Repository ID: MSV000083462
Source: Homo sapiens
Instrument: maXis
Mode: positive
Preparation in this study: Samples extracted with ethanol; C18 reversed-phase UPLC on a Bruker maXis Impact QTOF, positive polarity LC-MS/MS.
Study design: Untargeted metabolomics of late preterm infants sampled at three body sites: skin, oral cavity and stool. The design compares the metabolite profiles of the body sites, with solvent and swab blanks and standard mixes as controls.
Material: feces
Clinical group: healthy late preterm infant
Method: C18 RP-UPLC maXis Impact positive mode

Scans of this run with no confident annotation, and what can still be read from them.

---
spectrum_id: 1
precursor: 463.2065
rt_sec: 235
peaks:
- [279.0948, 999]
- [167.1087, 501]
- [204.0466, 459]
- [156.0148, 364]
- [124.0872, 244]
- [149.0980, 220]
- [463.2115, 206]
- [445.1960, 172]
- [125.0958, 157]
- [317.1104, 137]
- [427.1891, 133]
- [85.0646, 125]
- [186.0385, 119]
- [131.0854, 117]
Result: Losses from the precursor: H2O to 445.1960. Formula: undetermined. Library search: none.

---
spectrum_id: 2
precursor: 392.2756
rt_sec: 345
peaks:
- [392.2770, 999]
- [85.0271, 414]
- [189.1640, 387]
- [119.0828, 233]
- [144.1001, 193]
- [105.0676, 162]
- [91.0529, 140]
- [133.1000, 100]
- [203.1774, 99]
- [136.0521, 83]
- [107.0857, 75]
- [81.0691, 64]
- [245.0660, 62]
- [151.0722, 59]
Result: Best ion formula, uncertain: C23H36NO4+. The selected precursor is its M+2 isotope peak. (p = 0.63)

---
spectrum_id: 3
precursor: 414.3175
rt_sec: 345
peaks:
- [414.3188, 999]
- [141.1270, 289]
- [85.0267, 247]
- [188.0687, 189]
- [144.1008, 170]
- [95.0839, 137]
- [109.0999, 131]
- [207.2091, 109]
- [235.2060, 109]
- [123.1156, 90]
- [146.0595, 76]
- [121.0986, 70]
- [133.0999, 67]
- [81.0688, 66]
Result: Formula: undetermined. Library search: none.

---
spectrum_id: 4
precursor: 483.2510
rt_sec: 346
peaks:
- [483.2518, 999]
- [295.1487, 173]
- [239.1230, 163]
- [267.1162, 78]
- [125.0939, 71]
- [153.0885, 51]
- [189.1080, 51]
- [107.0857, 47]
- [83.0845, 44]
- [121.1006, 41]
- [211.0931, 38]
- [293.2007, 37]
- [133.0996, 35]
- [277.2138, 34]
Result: Fragments with one fitting formula: 83.0845 C6H11+. Formula: undetermined. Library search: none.

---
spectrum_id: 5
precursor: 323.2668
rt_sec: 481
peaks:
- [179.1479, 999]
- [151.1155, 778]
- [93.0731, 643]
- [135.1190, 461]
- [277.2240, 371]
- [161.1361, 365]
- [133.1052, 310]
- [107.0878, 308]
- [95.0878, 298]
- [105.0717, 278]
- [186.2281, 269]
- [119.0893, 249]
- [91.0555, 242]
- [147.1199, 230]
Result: Losses from the precursor: C2H6O to 277.2240. Fragments with one fitting formula: 107.0878 C8H11+, 95.0878 C7H11+. Formula: undetermined. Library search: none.

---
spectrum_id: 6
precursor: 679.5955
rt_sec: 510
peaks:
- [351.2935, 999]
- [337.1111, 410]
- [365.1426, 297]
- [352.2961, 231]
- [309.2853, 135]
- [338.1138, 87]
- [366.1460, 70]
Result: Composition C40H80NaO6+; not identified further.

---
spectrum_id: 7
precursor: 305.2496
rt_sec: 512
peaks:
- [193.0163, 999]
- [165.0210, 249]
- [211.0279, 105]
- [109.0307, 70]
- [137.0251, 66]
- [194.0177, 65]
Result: Best ion formula, uncertain: C18H34NaO2+. This ion alone may not settle the call. Much of the strong signal is not assigned to this ion.

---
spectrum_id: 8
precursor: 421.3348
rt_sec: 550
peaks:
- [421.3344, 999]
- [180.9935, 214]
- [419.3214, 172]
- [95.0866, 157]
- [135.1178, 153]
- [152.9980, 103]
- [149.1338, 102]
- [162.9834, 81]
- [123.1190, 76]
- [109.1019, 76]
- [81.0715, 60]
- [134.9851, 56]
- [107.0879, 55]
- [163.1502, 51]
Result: Fragments with one fitting formula: 163.1502 C12H19+, 149.1338 C11H17+, 123.1190 C9H15+, 107.0879 C8H11+, 95.0866 C7H11+, 81.0715 C6H9+. Formula: undetermined. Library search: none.
